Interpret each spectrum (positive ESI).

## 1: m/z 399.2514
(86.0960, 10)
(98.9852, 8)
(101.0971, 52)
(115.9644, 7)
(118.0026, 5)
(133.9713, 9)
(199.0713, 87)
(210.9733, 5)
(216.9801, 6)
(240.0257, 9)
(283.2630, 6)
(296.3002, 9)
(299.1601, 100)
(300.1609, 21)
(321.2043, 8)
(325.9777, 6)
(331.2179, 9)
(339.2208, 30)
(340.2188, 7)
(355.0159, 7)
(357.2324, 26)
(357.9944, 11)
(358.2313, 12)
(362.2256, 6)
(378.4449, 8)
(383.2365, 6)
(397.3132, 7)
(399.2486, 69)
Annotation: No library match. No formula scored well. It comes off at 356 s.

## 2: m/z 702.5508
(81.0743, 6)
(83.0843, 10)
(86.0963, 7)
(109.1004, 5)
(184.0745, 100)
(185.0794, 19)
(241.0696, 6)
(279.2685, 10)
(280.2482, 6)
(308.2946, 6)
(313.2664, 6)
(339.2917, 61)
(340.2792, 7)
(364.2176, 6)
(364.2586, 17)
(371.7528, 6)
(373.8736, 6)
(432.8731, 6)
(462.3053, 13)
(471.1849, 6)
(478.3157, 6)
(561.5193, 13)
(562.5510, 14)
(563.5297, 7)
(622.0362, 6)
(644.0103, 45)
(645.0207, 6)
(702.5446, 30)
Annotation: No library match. No formula scored well. It comes off at 352 s.

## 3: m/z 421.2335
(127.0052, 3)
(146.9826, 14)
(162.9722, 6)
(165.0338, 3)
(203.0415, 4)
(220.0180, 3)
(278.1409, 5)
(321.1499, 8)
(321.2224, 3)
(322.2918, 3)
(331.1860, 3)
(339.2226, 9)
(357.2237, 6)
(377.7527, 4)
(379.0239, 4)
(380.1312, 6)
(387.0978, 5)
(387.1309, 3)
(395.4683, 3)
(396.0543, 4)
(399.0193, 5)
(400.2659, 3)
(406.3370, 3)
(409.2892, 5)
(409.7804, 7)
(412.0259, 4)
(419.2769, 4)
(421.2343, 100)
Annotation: Ion formula probably C18H39NaO7P+. A better scan would help confirm this. It comes off at 355 s.

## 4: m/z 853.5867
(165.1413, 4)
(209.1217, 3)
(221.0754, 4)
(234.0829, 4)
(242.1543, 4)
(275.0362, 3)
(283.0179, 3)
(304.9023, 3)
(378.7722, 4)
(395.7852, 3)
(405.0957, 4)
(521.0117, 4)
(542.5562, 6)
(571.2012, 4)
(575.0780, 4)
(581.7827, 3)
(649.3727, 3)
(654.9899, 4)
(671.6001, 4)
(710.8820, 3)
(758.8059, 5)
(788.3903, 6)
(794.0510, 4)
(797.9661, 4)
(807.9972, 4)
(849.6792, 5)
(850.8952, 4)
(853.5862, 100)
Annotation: The ion is C42H86NaO15+. Another ion of the same compound would help confirm this. It comes off at 355 s.

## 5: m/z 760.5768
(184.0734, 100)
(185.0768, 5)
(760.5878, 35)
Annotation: Probably PC 34:2, C42H80NO8P, as [M+H]+. The selected precursor is its M+2 isotope peak. It comes off at 344 s.

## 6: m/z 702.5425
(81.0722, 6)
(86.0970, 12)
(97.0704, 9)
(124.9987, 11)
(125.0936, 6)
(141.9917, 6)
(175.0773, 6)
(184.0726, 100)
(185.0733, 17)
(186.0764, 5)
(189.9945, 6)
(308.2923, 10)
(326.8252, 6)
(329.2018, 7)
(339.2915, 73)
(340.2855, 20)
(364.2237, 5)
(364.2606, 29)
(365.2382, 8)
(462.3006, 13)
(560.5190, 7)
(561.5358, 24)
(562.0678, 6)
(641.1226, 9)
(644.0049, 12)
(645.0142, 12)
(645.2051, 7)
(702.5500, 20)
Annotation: Ion formula probably C39H77NO7P+. Likely class: Glycerophospholipids. It comes off at 355 s.
Peak assignments: m/z 702.5500 precursor; m/z 561.5358 C34H74O3P+; m/z 560.5190 C33H71NO3P+; m/z 462.3006 C23H45NO6P+; m/z 364.2606 C18H39NO4P+; m/z 364.2237 C17H35NO5P+; m/z 340.2855 C20H38NO3+; m/z 339.2915 C21H39O3+; m/z 184.0726 C5H15NO4P+; m/z 124.9987 C2H6O4P+; m/z 86.0970 C5H12N+

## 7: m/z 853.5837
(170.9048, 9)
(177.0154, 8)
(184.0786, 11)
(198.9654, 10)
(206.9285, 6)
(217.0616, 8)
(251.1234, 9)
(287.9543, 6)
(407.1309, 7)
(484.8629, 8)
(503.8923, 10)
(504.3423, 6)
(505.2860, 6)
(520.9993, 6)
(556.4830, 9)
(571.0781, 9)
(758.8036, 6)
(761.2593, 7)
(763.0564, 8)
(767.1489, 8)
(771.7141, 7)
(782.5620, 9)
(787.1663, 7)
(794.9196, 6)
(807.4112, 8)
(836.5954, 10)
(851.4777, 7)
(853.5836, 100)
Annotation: Ion formula probably C42H86NaO15+. Another ion of the same compound would help confirm this. It comes off at 353 s.

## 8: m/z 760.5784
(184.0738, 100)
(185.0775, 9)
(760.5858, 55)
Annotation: Probably PC 34:2, C42H80NO8P, as [M+H]+. The selected precursor is its M+2 isotope peak. It comes off at 343 s.

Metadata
Mass spectrometer: impact
Sample: method: C18 reverse phase, ESI positive, Maxis Impact HD; run type: blank
Data set: Malawi Legume Study
